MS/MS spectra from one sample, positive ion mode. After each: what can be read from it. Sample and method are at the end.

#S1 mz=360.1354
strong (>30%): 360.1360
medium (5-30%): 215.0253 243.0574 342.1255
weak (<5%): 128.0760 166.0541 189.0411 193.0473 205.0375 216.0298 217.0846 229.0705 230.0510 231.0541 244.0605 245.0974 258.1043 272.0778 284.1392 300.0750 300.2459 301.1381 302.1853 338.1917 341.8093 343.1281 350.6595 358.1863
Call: Best ion formula, uncertain: C18H19FN3O4+. RT 3.8 min.

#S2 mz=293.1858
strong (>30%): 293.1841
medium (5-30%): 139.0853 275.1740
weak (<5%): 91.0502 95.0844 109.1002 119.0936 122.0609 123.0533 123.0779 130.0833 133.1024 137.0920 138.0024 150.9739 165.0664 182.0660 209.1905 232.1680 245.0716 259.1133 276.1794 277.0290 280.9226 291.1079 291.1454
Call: Likely formula C16H24N2O3 ([M+H]+, ion C16H25N2O3+). Estimated probability 0.77. RT 3.9 min.
Assigned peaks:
  293.1841 C16H25N2O3+ (precursor)
  275.1740 C16H23N2O2+ (loss of H2O)
  232.1680 C15H22NO+ (loss of CH3NO2)
  139.0853 C7H11N2O+
  137.0920 C4H13N2O3+
  109.1002 C8H13+
  95.0844 C7H11+
  91.0502 C2H7N2O2+

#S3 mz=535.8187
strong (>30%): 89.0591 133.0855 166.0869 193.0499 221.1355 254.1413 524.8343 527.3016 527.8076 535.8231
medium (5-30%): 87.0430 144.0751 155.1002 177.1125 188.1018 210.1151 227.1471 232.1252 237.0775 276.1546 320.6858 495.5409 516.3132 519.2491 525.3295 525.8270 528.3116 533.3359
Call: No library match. Formula: undetermined. By mass alone: 133.0855 C6H13O3+, 89.0591 C4H9O2+. Possible markers: 133.0855 (polyethylene glycol unit), 89.0591 (polyethylene glycol unit). RT 3.7 min.

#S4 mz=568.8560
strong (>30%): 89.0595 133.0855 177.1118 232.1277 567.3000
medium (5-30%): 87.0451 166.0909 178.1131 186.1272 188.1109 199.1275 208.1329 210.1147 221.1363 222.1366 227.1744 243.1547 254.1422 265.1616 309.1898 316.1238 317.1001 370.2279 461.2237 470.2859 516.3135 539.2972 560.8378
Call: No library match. Formula: undetermined. By mass alone: 133.0855 C6H13O3+, 89.0595 C4H9O2+. Possible markers: 133.0855 (polyethylene glycol unit), 89.0595 (polyethylene glycol unit). RT 3.7 min.

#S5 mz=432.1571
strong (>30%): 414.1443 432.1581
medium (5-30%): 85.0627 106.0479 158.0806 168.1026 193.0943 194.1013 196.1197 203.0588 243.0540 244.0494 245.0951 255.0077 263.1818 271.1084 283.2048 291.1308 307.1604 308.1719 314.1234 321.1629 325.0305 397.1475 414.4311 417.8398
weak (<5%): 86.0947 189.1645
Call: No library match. Formula: undetermined. Neutral losses: H2O to 414.1443. By mass alone: 158.0806 C7H12NO3+. RT 3.8 min.

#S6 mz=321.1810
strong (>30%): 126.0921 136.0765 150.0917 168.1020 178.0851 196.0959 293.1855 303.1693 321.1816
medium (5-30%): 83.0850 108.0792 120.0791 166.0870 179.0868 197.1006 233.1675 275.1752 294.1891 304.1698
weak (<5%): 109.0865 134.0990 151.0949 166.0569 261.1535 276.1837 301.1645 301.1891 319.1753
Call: Likely formula C17H24N2O4 ([M+H]+, ion C17H25N2O4+). Estimated probability 0.90. RT 3.7 min.
Assigned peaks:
  303.1693 C17H23N2O3+ (loss of H2O)
  293.1855 C16H25N2O3+ (loss of CO)
  275.1752 C16H23N2O2+ (loss of CH2O2)
  196.0959 C10H14NO3+
  178.0851 C10H12NO2+
  168.1020 C9H14NO2+
  150.0917 C9H12NO+
  83.0850 C6H11+

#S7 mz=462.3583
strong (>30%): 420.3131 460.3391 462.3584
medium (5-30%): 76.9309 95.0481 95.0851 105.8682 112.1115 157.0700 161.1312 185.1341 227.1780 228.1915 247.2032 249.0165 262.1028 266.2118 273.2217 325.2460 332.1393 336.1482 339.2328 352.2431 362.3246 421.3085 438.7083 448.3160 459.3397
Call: Best ion formula, uncertain: C28H48NO4+. RT 3.9 min.

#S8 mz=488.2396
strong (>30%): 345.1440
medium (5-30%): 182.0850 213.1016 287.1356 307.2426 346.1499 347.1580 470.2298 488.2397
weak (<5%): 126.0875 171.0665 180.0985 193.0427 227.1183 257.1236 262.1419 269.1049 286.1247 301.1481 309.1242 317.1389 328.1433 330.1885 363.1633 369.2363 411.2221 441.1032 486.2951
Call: Best ion formula, uncertain: C25H34N3O7+. A better scan would help confirm this. Estimated probability 0.87. RT 3.8 min.
Assigned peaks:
  488.2397 C25H34N3O7+ (precursor)
  347.1580 C18H23N2O5+
  345.1440 C18H21N2O5+
  213.1016 C13H13N2O+

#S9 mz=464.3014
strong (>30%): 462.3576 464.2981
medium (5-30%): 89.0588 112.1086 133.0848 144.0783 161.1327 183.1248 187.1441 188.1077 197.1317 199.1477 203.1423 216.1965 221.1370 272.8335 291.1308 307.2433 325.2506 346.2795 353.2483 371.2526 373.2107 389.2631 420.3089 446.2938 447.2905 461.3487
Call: Best ion formula, uncertain: C26H42NO6+. A better scan would help confirm this. RT 3.9 min.

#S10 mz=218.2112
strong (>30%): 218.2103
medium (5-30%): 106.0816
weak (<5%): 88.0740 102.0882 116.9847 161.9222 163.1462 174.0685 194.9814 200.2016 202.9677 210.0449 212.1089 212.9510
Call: Best ion formula, uncertain: C12H28NO2+. RT 3.7 min.

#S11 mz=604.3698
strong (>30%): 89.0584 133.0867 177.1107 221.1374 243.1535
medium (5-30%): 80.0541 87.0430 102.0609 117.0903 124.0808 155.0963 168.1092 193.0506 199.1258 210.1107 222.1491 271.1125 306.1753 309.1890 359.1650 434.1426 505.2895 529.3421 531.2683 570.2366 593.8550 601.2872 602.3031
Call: Best ion formula, uncertain: C30H54NO11+. A better scan would help confirm this. RT 3.8 min.

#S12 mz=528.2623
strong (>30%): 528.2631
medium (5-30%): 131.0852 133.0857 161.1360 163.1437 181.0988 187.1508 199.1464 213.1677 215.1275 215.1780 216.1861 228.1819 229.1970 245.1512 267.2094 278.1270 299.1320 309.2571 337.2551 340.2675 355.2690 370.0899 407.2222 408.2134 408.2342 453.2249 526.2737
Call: Best ion formula, uncertain: C26H42NO8S+. RT 3.9 min.

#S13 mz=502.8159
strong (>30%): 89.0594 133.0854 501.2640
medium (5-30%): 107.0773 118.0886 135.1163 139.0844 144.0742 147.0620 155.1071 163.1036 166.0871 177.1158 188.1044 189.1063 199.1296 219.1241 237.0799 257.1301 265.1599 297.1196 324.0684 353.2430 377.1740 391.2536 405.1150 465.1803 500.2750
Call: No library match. Formula: undetermined. By mass alone: 135.1163 C10H15+, 133.0854 C6H13O3+, 89.0594 C4H9O2+. Possible markers: 133.0854 (polyethylene glycol unit), 89.0594 (polyethylene glycol unit). RT 3.7 min.

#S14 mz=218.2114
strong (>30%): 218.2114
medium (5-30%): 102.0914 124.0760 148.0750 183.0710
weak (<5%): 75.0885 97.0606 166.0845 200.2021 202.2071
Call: Likely formula C12H27NO2 ([M+H]+, ion C12H28NO2+). RT 3.7 min.

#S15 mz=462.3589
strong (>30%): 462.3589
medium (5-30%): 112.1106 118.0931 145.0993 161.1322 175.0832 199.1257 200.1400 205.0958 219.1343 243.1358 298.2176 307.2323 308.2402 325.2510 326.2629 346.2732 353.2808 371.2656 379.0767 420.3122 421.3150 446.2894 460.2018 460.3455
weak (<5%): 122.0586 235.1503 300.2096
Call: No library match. Formula: undetermined. Neutral losses: C3H6 to 420.3122. By mass alone: 161.1322 C12H17+. RT 3.9 min.

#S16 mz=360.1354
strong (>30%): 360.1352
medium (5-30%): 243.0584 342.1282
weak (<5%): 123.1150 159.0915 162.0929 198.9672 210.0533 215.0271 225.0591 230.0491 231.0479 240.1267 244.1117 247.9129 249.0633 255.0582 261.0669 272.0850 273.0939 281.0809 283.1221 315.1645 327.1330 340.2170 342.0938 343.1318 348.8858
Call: Likely formula C18H18FN3O4 ([M+H]+, ion C18H19FN3O4+). RT 3.8 min.

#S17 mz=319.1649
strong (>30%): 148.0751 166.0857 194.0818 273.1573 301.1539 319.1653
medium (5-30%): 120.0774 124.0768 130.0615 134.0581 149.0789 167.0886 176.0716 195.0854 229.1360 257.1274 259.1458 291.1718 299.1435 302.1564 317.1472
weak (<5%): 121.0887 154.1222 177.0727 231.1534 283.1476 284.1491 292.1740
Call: Likely formula C17H22N2O4 ([M+H]+, ion C17H23N2O4+). A better scan would help confirm this. Estimated probability 0.75. RT 3.7 min.
Chance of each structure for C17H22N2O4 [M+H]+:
  CCc1c(Cc2[nH]c(C(=O)O)c(C)c2CC)[nH]c(C(=O)O)c1C 10%
  not listed 90%
Assigned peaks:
  319.1653 C17H23N2O4+ (precursor)
  301.1539 C17H21N2O3+ (loss of H2O)
  257.1274 C15H17N2O2+ (loss of C2H6O2)
  166.0857 C9H12NO2+
  154.1222 C9H16NO+
  148.0751 C9H10NO+

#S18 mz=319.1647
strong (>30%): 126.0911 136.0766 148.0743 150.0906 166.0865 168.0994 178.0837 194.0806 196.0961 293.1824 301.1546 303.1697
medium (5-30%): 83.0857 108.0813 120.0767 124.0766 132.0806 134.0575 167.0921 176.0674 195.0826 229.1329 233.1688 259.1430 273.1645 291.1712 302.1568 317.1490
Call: Likely formula C17H22N2O4 ([M+H]+, ion C17H23N2O4+). A better scan would help confirm this. Estimated probability 0.89. RT 3.7 min.
Assigned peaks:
  301.1546 C17H21N2O3+ (loss of H2O)
  259.1430 C15H19N2O2+ (loss of C2H4O2)
  229.1329 C14H17N2O+ (loss of C3H6O3)
  196.0961 C10H14NO3+
  194.0806 C10H12NO3+
  166.0865 C9H12NO2+
  150.0906 C9H12NO+
  148.0743 C9H10NO+
  132.0806 C9H10N+
  126.0911 C7H12NO+
  108.0813 C7H10N+
  83.0857 C6H11+

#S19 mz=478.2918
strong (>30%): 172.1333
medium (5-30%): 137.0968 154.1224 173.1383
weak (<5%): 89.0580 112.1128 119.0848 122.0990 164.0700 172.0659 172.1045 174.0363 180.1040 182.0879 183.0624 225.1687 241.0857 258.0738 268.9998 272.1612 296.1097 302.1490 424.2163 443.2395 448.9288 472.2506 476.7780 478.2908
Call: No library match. Formula: undetermined. By mass alone: 172.1333 C9H18NO2+, 154.1224 C9H16NO+. RT 3.7 min.

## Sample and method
Source: Homo sapiens
Mass spectrometer: maXis
Study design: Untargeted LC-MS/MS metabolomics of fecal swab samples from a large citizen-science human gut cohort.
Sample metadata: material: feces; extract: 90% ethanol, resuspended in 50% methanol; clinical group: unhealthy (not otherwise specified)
Data set: AmericanGut3K dataset
